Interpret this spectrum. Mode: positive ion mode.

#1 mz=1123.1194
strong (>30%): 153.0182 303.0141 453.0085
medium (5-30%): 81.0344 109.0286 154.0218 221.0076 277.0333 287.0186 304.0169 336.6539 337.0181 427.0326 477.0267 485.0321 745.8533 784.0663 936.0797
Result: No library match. No confident formula. Small ions: 109.0286 C6H5O2+, 81.0344 C5H5O+. Elutes at 4.1 min.

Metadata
Sample origin: Boswellia sacra
Instrument: Orbitrap Fusion
Study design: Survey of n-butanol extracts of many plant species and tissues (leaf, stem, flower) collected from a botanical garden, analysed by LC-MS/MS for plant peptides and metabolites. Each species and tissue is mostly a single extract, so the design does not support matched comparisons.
Material: leaf
Setting: botanical garden, adult live plants
Data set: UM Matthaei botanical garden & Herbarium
